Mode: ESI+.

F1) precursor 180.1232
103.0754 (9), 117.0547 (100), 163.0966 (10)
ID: Likely formula C7H14O4 ([M+NH4]+, ion C7H18NO4+). Estimated probability 0.86. Retention 225 s.
Peak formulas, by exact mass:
  m/z 163.0966 C7H15O4+ (loss of NH3)
  m/z 117.0547 C5H9O3+ (loss of C2H9NO)
  m/z 103.0754 C5H11O2+ (loss of C2H7NO2)
Structure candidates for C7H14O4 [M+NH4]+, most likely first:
  16% (1-ethoxy-3-hydroxypropan-2-yl) acetate, CCOCC(CO)OC(C)=O
  5% (2-ethoxy-3-hydroxypropyl) acetate, CCOC(CO)COC(C)=O
  79% not listed

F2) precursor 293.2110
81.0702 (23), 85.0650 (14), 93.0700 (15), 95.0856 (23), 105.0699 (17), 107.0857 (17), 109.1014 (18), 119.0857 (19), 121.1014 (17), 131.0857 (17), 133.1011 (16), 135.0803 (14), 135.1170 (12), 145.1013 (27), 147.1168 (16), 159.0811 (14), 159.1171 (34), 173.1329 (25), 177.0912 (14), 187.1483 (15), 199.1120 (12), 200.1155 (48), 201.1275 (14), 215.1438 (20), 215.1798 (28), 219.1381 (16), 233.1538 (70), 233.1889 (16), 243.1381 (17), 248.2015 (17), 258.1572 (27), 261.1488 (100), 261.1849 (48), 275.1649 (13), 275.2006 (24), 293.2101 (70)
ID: Composition C18H29O3+; not identified further. Estimated probability 0.98. Retention 574 s.
Peak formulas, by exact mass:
  m/z 293.2101 precursor
  m/z 275.2006 C18H27O2+ (loss of H2O)
  m/z 261.1849 C17H25O2+ (loss of CH4O)
  m/z 233.1538 C15H21O2+ (loss of C3H8O)
  m/z 219.1381 C14H19O2+ (loss of C4H10O)
  m/z 215.1798 C16H23+ (loss of C2H6O3)
  m/z 215.1438 C15H19O+ (loss of C3H10O2)
  m/z 187.1483 C14H19+ (loss of C4H10O3)
  m/z 177.0912 C11H13O2+ (loss of C7H16O)
  m/z 173.1329 C13H17+ (loss of C5H12O3)
  m/z 159.1171 C12H15+ (loss of C6H14O3)
  m/z 159.0811 C11H11O+ (loss of C7H18O2)
  m/z 147.1168 C11H15+ (loss of C7H14O3)
  m/z 145.1013 C11H13+ (loss of C7H16O3)
  m/z 135.1170 C10H15+ (loss of C8H14O3)
  m/z 135.0803 C9H11O+ (loss of C9H18O2)
  m/z 133.1011 C10H13+ (loss of C8H16O3)
  m/z 131.0857 C10H11+ (loss of C8H18O3)
  m/z 121.1014 C9H13+ (loss of C9H16O3)
  m/z 119.0857 C9H11+ (loss of C9H18O3)
  m/z 109.1014 C8H13+ (loss of C10H16O3)
  m/z 107.0857 C8H11+ (loss of C10H18O3)
  m/z 105.0699 C8H9+ (loss of C10H20O3)
  m/z 95.0856 C7H11+ (loss of C11H18O3)
  m/z 93.0700 C7H9+
  m/z 85.0650 C5H9O+
  m/z 81.0702 C6H9+

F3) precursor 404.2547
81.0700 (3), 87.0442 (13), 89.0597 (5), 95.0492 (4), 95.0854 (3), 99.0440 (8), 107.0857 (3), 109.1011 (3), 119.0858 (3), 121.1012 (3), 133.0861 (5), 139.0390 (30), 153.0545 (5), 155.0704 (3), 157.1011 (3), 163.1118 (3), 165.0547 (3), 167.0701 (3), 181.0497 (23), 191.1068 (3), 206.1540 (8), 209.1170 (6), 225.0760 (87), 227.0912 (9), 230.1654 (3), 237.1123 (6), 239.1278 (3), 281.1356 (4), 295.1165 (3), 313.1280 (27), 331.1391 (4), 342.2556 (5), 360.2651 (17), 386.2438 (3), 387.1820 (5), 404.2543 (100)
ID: Tentative composition C22H34N3O4+. A better scan would help confirm this. Retention 451 s.

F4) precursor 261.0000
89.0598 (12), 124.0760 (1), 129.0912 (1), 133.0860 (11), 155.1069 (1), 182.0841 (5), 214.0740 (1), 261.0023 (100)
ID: No confident match or formula. Retention 302 s.

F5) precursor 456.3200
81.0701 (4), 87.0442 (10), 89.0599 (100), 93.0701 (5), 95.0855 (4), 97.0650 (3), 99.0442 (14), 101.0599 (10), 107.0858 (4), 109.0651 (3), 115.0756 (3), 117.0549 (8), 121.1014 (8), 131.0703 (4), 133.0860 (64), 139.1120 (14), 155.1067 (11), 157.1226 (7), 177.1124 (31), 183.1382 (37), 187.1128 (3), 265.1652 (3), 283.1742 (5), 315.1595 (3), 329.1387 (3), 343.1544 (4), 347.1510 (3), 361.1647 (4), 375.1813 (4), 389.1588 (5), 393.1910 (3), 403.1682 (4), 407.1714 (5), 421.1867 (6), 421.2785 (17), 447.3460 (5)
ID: Fragments with one fitting formula: 157.1226 C9H17O2+, 155.1067 C9H15O2+, 139.1120 C9H15O+, 133.0860 C6H13O3+, 121.1014 C9H13+, 117.0549 C5H9O3+, 101.0599 C5H9O2+, 99.0442 C5H7O2+, 93.0701 C7H9+, 89.0599 C4H9O2+, 87.0442 C4H7O2+. Often a marker: 133.0860 (polyethylene glycol unit), 89.0599 (polyethylene glycol unit); isomers are possible. Retention 438 s.

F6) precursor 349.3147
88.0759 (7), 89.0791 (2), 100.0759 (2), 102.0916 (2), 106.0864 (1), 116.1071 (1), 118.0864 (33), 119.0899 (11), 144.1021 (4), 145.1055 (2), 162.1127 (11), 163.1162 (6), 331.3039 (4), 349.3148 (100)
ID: Likely formula C19H41NO4 ([M+H]+, ion C19H42NO4+). The selected precursor is its M+1 isotope peak. Estimated probability 0.91. Retention 553 s.

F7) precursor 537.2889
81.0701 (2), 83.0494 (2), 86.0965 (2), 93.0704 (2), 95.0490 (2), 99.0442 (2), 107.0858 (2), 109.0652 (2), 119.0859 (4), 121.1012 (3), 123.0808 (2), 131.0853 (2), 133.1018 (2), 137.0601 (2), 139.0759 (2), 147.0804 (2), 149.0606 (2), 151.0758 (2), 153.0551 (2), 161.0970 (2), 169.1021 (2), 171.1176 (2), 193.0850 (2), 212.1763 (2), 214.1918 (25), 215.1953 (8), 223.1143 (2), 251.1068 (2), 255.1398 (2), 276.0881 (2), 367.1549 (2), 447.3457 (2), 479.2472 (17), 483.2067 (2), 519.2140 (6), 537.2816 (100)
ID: Fragments with one fitting formula: 171.1176 C13H15+, 153.0551 C8H9O3+, 151.0758 C9H11O2+, 139.0759 C8H11O2+, 137.0601 C8H9O2+, 133.1018 C10H13+, 131.0853 C10H11+, 123.0808 C8H11O+, 121.1012 C9H13+, 119.0859 C9H11+, 109.0652 C7H9O+, 107.0858 C8H11+, 99.0442 C5H7O2+, 95.0490 C6H7O+, 93.0704 C7H9+, 86.0965 C5H12N+, 83.0494 C5H7O+, 81.0701 C6H9+. Retention 312 s.

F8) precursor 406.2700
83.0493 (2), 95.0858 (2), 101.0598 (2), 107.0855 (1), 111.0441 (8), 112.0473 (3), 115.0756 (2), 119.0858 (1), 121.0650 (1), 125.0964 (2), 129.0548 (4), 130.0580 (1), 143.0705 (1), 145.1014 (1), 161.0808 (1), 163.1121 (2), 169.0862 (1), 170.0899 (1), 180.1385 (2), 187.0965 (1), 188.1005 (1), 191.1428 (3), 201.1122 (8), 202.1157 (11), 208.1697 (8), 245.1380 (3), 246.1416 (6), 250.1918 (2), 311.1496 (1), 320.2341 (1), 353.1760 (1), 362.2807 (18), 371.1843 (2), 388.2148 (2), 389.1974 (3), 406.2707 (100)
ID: Neutral losses: CO2 to 362.2807. Fragments with one fitting formula: 163.1121 C11H15O+, 145.1014 C11H13+, 143.0705 C7H11O3+, 129.0548 C6H9O3+, 125.0964 C8H13O+, 121.0650 C8H9O+, 119.0858 C9H11+, 115.0756 C6H11O2+, 111.0441 C6H7O2+, 107.0855 C8H11+, 101.0598 C5H9O2+, 95.0858 C7H11+, 83.0493 C5H7O+. Retention 488 s.

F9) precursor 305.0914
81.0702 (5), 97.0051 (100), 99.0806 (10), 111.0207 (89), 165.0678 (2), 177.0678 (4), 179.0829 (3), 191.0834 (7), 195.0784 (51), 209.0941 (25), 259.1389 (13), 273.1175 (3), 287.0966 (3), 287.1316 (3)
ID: Tentative composition C9H23O7P2+. Class: Organic phosphonic acids and derivatives. Estimated probability 0.89. Retention 149 s.
Peak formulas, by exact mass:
  m/z 209.0941 C8H18O4P+ (loss of CH5O3P)
  m/z 195.0784 C7H16O4P+ (loss of C2H7O3P)
  m/z 191.0834 C8H16O3P+ (loss of CH7O4P)
  m/z 177.0678 C7H14O3P+ (loss of C2H9O4P)
  m/z 111.0207 C2H8O3P+ (loss of C7H15O4P)
  m/z 99.0806 C6H11O+
  m/z 97.0051 CH6O3P+
  m/z 81.0702 C6H9+

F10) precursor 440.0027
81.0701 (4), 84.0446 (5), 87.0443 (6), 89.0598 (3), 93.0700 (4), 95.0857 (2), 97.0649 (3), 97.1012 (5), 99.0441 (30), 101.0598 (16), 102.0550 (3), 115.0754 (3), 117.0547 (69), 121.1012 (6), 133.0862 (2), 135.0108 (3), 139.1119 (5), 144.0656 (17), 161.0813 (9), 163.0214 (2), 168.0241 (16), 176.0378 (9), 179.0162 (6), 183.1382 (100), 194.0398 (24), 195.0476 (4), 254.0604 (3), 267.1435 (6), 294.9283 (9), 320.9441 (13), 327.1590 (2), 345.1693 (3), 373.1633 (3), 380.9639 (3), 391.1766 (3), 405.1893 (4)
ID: Fragments with one fitting formula: 161.0813 C7H13O4+, 144.0656 C6H10NO3+, 139.1119 C9H15O+, 121.1012 C9H13+, 117.0547 C5H9O3+, 101.0598 C5H9O2+, 99.0441 C5H7O2+, 97.1012 C7H13+, 87.0443 C4H7O2+, 84.0446 C4H6NO+. Retention 482 s.

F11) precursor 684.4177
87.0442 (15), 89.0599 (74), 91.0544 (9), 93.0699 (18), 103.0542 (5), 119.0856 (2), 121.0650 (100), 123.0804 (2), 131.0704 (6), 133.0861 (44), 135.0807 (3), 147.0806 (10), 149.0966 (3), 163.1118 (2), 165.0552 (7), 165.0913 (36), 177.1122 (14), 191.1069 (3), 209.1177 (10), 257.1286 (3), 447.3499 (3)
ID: Tentatively OCCOCCOCCOCCOCCOCCOCCOCCOCCOCCOCCOCCOCCOc1ccccc1 (C32H58O14, [M+NH4]+). Class: Phenol ethers. Estimated probability 0.60. Retention 438 s.
Peak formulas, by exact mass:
  m/z 209.1177 C12H17O3+
  m/z 177.1122 C8H17O4+
  m/z 165.0913 C10H13O2+
  m/z 165.0552 C9H9O3+
  m/z 147.0806 C10H11O+
  m/z 133.0861 C6H13O3+
  m/z 131.0704 C6H11O3+
  m/z 121.0650 C8H9O+
  m/z 103.0542 C8H7+
  m/z 93.0699 C7H9+
  m/z 91.0544 C7H7+
  m/z 89.0599 C4H9O2+
  m/z 87.0442 C4H7O2+
Structure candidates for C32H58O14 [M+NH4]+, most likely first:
  60% OCCOCCOCCOCCOCCOCCOCCOCCOCCOCCOCCOCCOCCOc1ccccc1
  40% not listed

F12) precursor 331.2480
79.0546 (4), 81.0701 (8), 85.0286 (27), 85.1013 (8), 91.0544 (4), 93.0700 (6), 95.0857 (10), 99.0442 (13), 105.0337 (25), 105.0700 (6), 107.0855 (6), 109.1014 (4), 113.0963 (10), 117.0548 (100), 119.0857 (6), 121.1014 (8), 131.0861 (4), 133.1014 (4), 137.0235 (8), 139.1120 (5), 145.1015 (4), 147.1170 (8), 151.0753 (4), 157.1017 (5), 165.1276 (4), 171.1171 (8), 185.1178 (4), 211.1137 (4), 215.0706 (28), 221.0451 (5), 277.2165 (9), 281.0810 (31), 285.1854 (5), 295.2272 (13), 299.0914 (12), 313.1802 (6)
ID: Tentative composition C18H35O5+. Estimated probability 0.66. Retention 545 s.
Peak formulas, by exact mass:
  m/z 295.2272 C18H31O3+ (loss of 2 H2O)
  m/z 277.2165 C18H29O2+ (loss of 3 H2O)
  m/z 185.1178 C10H17O3+ (loss of C8H18O2)
  m/z 171.1171 C13H15+ (loss of C5H20O5)
  m/z 165.1276 C11H17O+ (loss of C7H18O4)
  m/z 157.1017 C12H13+ (loss of C6H22O5)
  m/z 147.1170 C11H15+ (loss of C7H20O5)
  m/z 145.1015 C11H13+ (loss of C7H22O5)
  m/z 139.1120 C9H15O+ (loss of C9H20O4)
  m/z 133.1014 C10H13+ (loss of C8H22O5)
  m/z 131.0861 C10H11+
  m/z 121.1014 C9H13+
  m/z 119.0857 C9H11+
  m/z 117.0548 C5H9O3+
  m/z 113.0963 C7H13O+
  m/z 107.0855 C8H11+
  m/z 105.0700 C8H9+
  m/z 105.0337 C7H5O+
  m/z 99.0442 C5H7O2+
  m/z 95.0857 C7H11+
  m/z 93.0700 C7H9+
  m/z 85.1013 C6H13+
  m/z 85.0286 C4H5O2+
  m/z 81.0701 C6H9+
  m/z 79.0546 C6H7+

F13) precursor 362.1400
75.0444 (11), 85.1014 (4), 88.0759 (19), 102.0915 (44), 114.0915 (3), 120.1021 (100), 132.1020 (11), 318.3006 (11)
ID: Fragments with one fitting formula: 132.1020 C6H14NO2+, 120.1021 C5H14NO2+, 102.0915 C5H12NO+, 88.0759 C4H10NO+, 75.0444 C3H7O2+. Ranked ion formulas (unconfirmed): C22H20NO4+ 0.28. Retention 555 s.

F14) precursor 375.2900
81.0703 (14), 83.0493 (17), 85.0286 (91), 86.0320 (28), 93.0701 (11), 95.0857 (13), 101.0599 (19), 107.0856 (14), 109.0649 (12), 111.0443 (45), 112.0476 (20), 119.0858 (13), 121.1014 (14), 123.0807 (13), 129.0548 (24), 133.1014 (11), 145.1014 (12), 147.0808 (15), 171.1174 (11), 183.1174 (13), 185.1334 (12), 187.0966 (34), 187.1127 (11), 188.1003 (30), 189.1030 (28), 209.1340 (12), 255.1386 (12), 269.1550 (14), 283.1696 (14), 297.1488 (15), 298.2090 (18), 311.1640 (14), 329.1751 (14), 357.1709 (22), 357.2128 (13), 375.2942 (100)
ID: Fragments with one fitting formula: 171.1174 C13H15+, 145.1014 C11H13+, 133.1014 C10H13+, 129.0548 C6H9O3+, 123.0807 C8H11O+, 121.1014 C9H13+, 119.0858 C9H11+, 111.0443 C6H7O2+, 109.0649 C7H9O+, 107.0856 C8H11+, 101.0599 C5H9O2+, 95.0857 C7H11+, 93.0701 C7H9+, 85.0286 C4H5O2+, 83.0493 C5H7O+, 81.0703 C6H9+. Retention 408 s.

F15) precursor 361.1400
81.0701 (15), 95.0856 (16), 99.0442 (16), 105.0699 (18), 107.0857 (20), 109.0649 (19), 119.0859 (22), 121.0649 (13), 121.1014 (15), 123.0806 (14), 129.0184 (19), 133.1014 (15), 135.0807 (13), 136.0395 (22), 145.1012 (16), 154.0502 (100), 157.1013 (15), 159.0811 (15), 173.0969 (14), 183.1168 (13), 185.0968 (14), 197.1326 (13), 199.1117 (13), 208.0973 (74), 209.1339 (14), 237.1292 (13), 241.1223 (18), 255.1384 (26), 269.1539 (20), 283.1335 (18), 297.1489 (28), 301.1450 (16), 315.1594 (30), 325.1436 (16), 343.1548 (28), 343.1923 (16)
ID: Fragments with one fitting formula: 157.1013 C12H13+, 154.0502 C7H8NO3+, 145.1012 C11H13+, 135.0807 C9H11O+, 133.1014 C10H13+, 129.0184 C5H5O4+, 123.0806 C8H11O+, 121.1014 C9H13+, 121.0649 C8H9O+, 119.0859 C9H11+, 109.0649 C7H9O+, 107.0857 C8H11+, 105.0699 C8H9+, 99.0442 C5H7O2+, 95.0856 C7H11+, 81.0701 C6H9+. Ranked ion formulas (unconfirmed): C18H21N2O6+ 0.35. Retention 391 s.

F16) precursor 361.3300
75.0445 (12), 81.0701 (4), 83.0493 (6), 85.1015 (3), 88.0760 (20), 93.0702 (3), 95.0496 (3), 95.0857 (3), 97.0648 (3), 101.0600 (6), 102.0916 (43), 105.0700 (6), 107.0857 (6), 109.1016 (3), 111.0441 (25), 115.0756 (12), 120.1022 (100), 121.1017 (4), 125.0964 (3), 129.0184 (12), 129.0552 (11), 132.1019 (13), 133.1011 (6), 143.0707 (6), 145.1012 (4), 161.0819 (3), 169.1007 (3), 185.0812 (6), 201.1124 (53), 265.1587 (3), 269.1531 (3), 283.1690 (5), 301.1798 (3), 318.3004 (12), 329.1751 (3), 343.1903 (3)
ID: Fragments with one fitting formula: 143.0707 C7H11O3+, 133.1011 C10H13+, 132.1019 C6H14NO2+, 129.0552 C6H9O3+, 129.0184 C5H5O4+, 120.1022 C5H14NO2+, 115.0756 C6H11O2+, 111.0441 C6H7O2+, 107.0857 C8H11+, 105.0700 C8H9+, 102.0916 C5H12NO+, 101.0600 C5H9O2+, 88.0760 C4H10NO+, 83.0493 C5H7O+, 75.0445 C3H7O2+. Retention 556 s.

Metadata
Source given for the study: environmental samples
MS platform: Q Exactive
Sample: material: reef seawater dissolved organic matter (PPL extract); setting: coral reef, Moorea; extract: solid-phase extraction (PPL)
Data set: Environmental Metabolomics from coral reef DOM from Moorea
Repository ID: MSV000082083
